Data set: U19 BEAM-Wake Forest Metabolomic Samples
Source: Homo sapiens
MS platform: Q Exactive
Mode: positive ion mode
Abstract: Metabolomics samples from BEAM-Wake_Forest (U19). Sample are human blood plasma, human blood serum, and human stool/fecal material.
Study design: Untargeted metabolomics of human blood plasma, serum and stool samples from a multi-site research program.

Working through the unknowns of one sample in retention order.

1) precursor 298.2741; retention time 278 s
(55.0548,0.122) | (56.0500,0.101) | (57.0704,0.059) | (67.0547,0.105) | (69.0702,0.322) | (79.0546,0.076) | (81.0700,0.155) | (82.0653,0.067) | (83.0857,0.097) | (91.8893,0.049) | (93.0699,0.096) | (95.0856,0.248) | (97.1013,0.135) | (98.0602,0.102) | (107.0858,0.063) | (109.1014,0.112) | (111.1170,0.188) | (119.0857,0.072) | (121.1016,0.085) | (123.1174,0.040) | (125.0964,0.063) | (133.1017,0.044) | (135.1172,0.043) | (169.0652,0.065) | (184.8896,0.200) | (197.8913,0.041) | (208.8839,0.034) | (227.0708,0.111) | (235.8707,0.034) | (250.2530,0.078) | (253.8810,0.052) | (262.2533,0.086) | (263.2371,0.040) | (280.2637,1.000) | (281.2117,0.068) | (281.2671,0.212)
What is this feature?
A weak lead: SPB 18:2;O2, C18H35NO2, [M+H]+.
Peak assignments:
55.0548: C4H7+
56.0500: C3H6N+
57.0704: C4H9+
67.0547: C5H7+
69.0702: C5H9+
79.0546: C6H7+
81.0700: C6H9+
82.0653: C5H8N+
83.0857: C6H11+
93.0699: C7H9+
95.0856: C7H11+
97.1013: C7H13+
98.0602: C5H8NO+
107.0858: C8H11+ (C10H25NO2 lost)
109.1014: C8H13+ (C10H23NO2 lost)
111.1170: C8H15+ (C10H21NO2 lost)
119.0857: C9H11+ (C9H25NO2 lost)
121.1016: C9H13+ (C9H23NO2 lost)
125.0964: C8H13O+ (C10H23NO lost)
133.1017: C10H13+ (C8H23NO2 lost)
135.1172: C10H15+ (C8H21NO2 lost)
250.2530: C17H32N+ (CH4O2 lost)
262.2533: C18H32N+ (2 H2O lost)
280.2637: C18H34NO+ (H2O lost)

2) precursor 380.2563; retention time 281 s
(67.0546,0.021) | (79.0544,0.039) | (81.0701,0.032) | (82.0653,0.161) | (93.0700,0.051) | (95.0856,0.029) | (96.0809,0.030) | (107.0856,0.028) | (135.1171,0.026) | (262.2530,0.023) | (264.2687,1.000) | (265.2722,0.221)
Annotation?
Likely the lipid SPBP 18:1;O2 (C18H38NO5P, [M+H]+). Much of the strong signal is not assigned to this ion.

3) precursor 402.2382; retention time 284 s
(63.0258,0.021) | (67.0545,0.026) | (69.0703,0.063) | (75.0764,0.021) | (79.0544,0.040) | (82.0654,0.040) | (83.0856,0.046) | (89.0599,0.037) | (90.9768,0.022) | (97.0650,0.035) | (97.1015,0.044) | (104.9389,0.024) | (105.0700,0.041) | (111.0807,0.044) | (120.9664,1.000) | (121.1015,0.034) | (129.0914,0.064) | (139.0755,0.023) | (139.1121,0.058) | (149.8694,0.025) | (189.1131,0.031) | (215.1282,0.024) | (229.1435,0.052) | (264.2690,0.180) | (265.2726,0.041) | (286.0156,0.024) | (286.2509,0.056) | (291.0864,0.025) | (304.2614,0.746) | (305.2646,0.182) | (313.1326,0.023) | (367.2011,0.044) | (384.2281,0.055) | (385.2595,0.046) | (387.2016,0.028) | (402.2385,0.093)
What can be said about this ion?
Ion formula C18H38NNaO5P+; adduct and structure open. Much of the strong signal is not assigned to this ion.

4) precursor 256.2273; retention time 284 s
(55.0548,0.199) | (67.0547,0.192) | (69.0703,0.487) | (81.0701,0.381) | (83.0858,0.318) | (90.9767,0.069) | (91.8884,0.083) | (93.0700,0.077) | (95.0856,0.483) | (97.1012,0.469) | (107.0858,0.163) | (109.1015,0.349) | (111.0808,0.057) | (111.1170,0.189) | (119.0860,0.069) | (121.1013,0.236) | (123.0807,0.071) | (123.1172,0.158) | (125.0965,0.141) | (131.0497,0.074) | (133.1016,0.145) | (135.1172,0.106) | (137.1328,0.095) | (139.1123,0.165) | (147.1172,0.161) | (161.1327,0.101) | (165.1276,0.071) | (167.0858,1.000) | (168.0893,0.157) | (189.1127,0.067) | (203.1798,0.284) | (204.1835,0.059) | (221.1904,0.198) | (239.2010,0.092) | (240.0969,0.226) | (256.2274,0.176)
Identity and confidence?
C15H30NO2+; most likely C15H26O2 as [M+NH4]+. No structure assigned. This scan alone may not settle the call.
Peak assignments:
55.0548: C4H7+
67.0547: C5H7+ (C10H23NO2 lost)
69.0703: C5H9+ (C10H21NO2 lost)
81.0701: C6H9+ (C9H21NO2 lost)
83.0858: C6H11+ (C9H19NO2 lost)
93.0700: C7H9+ (C8H21NO2 lost)
95.0856: C7H11+ (C8H19NO2 lost)
97.1012: C7H13+ (C8H17NO2 lost)
107.0858: C8H11+ (C7H19NO2 lost)
109.1015: C8H13+ (C7H17NO2 lost)
111.0808: C7H11O+ (C8H19NO lost)
111.1170: C8H15+ (C7H15NO2 lost)
119.0860: C9H11+ (C6H19NO2 lost)
121.1013: C9H13+ (C6H17NO2 lost)
123.0807: C8H11O+ (C7H19NO lost)
123.1172: C9H15+ (C6H15NO2 lost)
125.0965: C8H13O+ (C7H17NO lost)
133.1016: C10H13+ (C5H17NO2 lost)
135.1172: C10H15+ (C5H15NO2 lost)
137.1328: C10H17+ (C5H13NO2 lost)
139.1123: C9H15O+ (C6H15NO lost)
161.1327: C12H17+ (C3H13NO2 lost)
203.1798: C15H23+ (2 H2O + NH3 lost)
221.1904: C15H25O+ (H2O + NH3 lost)
239.2010: C15H27O2+ (NH3 lost)
256.2274: C15H30NO2+ (precursor)

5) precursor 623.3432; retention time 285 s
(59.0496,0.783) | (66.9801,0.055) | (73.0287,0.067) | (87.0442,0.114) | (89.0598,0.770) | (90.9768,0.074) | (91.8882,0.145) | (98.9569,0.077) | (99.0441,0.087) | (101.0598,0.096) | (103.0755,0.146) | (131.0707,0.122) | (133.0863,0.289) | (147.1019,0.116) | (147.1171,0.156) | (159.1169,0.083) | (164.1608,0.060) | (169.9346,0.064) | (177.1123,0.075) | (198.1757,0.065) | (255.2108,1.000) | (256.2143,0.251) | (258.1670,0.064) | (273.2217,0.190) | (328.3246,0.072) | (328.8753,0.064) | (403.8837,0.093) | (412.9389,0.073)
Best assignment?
Ion formula probably C33H51O11+.
Peak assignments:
59.0496: C3H7O+
73.0287: C3H5O2+
87.0442: C4H7O2+
89.0598: C4H9O2+
99.0441: C5H7O2+
101.0598: C5H9O2+
103.0755: C5H11O2+
131.0707: C6H11O3+
133.0863: C6H13O3+
147.1019: C7H15O3+
147.1171: C11H15+
159.1169: C12H15+
177.1123: C8H17O4+
255.2108: C19H27+
273.2217: C19H29O+

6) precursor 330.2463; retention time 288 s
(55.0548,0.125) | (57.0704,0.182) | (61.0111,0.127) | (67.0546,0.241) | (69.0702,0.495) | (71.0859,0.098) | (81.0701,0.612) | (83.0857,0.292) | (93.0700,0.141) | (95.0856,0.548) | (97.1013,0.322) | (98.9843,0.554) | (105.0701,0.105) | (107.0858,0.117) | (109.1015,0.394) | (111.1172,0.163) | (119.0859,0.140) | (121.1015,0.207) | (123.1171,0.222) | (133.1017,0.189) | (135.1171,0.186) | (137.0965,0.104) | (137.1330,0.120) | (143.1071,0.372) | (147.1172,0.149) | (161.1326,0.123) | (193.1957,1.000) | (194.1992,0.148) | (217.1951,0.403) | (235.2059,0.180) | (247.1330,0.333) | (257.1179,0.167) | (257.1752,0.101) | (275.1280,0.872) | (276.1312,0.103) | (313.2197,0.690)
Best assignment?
Neutral losses: NH3 to 313.2197. By mass alone: 143.1071 C8H15O2+, 137.1330 C10H17+, 123.1171 C9H15+, 121.1015 C9H13+, 119.0859 C9H11+, 111.1172 C8H15+, 109.1015 C8H13+, 107.0858 C8H11+, 105.0701 C8H9+, 97.1013 C7H13+, 95.0856 C7H11+, 93.0700 C7H9+, 83.0857 C6H11+, 81.0701 C6H9+, 71.0859 C5H11+, 69.0702 C5H9+, 67.0546 C5H7+, 57.0704 C4H9+, 55.0548 C4H7+.

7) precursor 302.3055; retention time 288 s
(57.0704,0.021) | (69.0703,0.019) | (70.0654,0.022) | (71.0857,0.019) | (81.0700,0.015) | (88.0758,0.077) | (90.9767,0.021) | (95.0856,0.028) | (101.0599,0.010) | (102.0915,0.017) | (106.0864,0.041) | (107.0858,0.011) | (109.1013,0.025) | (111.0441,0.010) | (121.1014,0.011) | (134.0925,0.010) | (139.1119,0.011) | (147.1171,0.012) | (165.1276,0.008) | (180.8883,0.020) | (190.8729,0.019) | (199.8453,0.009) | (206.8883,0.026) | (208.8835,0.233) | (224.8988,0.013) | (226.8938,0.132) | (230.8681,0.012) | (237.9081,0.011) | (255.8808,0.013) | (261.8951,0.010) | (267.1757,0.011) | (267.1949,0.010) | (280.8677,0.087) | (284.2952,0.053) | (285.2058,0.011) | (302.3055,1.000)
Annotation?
Ion formula C18H40NO2+; adduct and structure open.

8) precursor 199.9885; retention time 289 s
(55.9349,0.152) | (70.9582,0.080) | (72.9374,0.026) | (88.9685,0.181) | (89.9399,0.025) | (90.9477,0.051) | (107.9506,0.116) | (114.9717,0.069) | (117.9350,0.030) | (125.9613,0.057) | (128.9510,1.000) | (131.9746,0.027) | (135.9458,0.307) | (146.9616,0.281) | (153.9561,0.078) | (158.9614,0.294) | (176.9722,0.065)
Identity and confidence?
Likely inorganic or metal-containing ion.

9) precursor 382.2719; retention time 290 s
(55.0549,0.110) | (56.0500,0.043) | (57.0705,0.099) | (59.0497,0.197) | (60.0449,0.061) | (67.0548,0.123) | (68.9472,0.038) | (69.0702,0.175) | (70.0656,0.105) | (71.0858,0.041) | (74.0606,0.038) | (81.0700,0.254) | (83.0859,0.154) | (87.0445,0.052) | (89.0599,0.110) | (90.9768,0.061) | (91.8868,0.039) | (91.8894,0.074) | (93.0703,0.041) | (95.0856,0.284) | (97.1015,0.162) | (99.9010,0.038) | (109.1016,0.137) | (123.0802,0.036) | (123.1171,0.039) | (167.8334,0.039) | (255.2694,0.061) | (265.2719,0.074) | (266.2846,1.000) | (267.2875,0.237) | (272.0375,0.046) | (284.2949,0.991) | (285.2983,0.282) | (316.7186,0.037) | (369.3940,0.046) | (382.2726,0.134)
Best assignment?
Likely the lipid SPBP 18:0;O2 (C18H40NO5P, [M+H]+).
Peak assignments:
55.0549: C4H7+
56.0500: C3H6N+
57.0705: C4H9+
59.0497: C3H7O+
60.0449: C2H6NO+
67.0548: C5H7+
69.0702: C5H9+
70.0656: C4H8N+
71.0858: C5H11+
81.0700: C6H9+
83.0859: C6H11+
87.0445: C4H7O2+
93.0703: C7H9+
95.0856: C7H11+
97.1015: C7H13+
109.1016: C8H13+
255.2694: C17H35O+ (CH6NO4P lost)
284.2949: C18H38NO+ (H3PO4 lost)
382.2726: C18H41NO5P+ (precursor)

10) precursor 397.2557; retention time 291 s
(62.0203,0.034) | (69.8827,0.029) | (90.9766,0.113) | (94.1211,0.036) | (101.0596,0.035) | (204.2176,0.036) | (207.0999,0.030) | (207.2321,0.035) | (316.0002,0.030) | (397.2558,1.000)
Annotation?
Ion formula C20H38NaO6+; adduct and structure open. Another ion of the same compound would help confirm this.

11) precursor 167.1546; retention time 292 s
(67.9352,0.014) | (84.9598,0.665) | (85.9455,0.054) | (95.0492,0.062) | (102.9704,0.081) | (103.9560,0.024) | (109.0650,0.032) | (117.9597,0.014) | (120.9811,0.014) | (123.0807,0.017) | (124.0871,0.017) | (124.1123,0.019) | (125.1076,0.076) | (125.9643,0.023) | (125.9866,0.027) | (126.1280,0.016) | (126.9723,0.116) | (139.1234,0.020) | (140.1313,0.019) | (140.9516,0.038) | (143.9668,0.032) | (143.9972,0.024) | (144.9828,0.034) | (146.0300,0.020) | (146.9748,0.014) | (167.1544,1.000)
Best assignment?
Ion formula probably C10H19N2+. This spectrum alone may not be enough to confirm it.

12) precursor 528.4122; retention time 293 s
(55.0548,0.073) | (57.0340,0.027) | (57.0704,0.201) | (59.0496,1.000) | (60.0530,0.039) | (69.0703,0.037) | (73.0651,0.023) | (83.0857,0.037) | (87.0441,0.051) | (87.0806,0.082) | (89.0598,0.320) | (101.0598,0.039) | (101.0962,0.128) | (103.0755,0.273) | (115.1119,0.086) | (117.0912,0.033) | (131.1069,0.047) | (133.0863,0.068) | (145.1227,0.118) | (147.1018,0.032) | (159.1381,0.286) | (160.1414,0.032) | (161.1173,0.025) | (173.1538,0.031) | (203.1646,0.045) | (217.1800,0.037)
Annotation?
C26H58NO9+; most likely C26H54O9 as [M+NH4]+. No structure assigned. Class: Organooxygen compounds.
Peak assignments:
55.0548: C4H7+
57.0704: C4H9+
59.0496: C3H7O+
87.0441: C4H7O2+
87.0806: C5H11O+
89.0598: C4H9O2+
101.0962: C6H13O+
103.0755: C5H11O2+
115.1119: C7H15O+
131.1069: C7H15O2+
133.0863: C6H13O3+
145.1227: C8H17O2+
159.1381: C9H19O2+
203.1646: C11H23O3+

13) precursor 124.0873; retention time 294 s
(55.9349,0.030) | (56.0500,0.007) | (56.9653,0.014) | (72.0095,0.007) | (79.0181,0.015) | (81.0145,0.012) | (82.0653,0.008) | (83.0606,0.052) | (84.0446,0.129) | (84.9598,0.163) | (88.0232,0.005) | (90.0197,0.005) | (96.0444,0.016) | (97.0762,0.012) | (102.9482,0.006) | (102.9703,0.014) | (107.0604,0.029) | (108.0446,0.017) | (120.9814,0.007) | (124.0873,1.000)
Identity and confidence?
Ion formula probably C6H10N3+. This spectrum alone may not be enough to confirm it.

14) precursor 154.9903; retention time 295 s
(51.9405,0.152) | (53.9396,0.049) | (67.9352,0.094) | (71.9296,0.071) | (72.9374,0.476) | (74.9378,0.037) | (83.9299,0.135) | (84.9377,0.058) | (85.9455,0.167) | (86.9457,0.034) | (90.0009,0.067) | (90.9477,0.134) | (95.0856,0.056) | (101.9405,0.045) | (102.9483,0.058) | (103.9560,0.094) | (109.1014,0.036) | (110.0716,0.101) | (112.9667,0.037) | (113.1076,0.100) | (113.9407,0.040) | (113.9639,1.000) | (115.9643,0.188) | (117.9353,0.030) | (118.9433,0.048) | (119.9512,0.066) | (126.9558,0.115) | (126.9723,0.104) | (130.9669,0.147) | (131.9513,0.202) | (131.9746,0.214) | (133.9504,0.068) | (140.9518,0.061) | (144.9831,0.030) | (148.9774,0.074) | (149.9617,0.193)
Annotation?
Likely inorganic or metal-containing ion.

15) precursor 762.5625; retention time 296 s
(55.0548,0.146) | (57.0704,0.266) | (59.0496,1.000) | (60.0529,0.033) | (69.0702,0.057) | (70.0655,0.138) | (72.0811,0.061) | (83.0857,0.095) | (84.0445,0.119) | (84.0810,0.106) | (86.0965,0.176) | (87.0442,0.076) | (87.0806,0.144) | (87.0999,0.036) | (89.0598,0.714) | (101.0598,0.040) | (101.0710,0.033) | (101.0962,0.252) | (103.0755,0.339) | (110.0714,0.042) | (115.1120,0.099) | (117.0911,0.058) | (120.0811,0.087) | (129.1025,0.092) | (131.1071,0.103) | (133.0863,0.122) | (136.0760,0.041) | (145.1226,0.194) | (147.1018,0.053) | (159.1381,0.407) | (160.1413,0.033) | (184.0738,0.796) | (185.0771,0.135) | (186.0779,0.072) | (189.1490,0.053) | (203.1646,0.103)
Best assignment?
By mass alone: 159.1381 C9H19O2+, 147.1018 C7H15O3+, 145.1226 C8H17O2+, 133.0863 C6H13O3+, 131.1071 C7H15O2+, 129.1025 C6H13N2O+, 120.0811 C8H10N+, 117.0911 C6H13O2+, 115.1120 C7H15O+, 103.0755 C5H11O2+, 101.0962 C6H13O+, 89.0598 C4H9O2+, 87.0806 C5H11O+, 87.0442 C4H7O2+, 86.0965 C5H12N+, 84.0810 C5H10N+, 84.0445 C4H6NO+, 83.0857 C6H11+, 72.0811 C4H10N+, 70.0655 C4H8N+, 69.0702 C5H9+, 59.0496 C3H7O+, 57.0704 C4H9+, 55.0548 C4H7+. Commonly read as 89.0598 (polyethylene glycol unit), though other structures fit.

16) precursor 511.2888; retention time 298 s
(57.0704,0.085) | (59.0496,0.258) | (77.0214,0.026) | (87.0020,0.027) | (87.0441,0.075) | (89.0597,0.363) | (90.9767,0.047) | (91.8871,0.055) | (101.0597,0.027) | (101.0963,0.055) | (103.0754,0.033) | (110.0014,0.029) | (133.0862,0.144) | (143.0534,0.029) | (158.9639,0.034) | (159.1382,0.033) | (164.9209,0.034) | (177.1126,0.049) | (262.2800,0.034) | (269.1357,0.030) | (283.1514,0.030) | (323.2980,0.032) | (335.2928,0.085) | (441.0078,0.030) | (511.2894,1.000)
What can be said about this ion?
C25H44NaO9+; most likely C25H44O9 as [M+Na]+. No structure assigned. Another ion of the same compound would help confirm this.
Peak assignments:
57.0704: C4H9+
59.0496: C3H7O+
87.0441: C4H7O2+
89.0597: C4H9O2+
101.0597: C5H9O2+
101.0963: C6H13O+
103.0754: C5H11O2+
133.0862: C6H13O3+
159.1382: C9H19O2+
177.1126: C8H17O4+
269.1357: C12H22NaO5+
283.1514: C13H24NaO5+
335.2928: C20H40NaO2+ (C5H4O7 lost)
511.2894: C25H44NaO9+ (precursor)
